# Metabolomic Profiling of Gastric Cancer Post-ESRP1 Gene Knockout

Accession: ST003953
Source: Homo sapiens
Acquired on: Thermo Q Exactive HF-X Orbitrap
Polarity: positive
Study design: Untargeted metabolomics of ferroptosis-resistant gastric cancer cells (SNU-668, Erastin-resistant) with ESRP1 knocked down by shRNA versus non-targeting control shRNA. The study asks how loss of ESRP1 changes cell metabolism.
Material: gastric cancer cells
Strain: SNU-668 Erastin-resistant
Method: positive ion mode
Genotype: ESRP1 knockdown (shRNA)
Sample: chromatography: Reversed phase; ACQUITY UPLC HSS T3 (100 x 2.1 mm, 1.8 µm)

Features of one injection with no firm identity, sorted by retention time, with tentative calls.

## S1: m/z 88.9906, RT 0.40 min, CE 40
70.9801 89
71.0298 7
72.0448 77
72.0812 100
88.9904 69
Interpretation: Neutral losses: H2O to 70.9801.

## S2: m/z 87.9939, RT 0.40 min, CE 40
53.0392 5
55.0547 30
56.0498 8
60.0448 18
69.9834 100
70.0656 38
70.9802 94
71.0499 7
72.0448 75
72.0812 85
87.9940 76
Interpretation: Neutral losses: H2O to 69.9834. The spectrum may be mixed.

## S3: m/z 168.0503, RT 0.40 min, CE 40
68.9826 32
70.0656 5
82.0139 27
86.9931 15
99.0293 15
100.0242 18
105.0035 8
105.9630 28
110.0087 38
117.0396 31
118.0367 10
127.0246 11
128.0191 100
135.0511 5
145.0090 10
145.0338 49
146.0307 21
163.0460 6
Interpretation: Likely magnesium adduct ion: MgC6H10NO3+.

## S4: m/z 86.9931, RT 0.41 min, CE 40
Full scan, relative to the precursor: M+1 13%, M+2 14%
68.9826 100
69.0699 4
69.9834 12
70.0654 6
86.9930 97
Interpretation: Neutral losses: H2O to 68.9826.

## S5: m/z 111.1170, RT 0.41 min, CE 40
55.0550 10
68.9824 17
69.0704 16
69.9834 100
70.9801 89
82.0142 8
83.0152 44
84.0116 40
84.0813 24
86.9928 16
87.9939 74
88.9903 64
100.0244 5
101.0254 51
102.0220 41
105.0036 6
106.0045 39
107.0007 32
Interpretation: By mass alone: 69.0704 C5H9+. The spectrum may be mixed.

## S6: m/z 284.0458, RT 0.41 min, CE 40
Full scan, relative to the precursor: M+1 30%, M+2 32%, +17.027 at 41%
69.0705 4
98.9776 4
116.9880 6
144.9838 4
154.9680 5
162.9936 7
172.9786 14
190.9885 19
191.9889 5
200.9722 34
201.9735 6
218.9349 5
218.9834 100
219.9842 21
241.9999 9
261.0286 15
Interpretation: Likely inorganic or metal-containing ion.

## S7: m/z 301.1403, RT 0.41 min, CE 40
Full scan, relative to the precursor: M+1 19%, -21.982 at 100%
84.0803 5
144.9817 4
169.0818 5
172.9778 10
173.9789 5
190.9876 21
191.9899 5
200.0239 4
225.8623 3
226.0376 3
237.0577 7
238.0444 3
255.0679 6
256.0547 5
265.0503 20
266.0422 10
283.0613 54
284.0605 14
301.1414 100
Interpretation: Ion formula C16H22NaO4+; adduct and structure open. Another ion of the same compound would help confirm this.

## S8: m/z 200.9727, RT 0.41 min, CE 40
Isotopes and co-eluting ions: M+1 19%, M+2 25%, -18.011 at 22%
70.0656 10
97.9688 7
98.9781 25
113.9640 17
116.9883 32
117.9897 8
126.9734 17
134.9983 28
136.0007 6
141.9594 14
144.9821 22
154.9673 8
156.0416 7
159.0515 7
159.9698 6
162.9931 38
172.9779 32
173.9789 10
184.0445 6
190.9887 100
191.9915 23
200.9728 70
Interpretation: Neutral losses: CO to 172.9779, C2H2O3 to 126.9734.
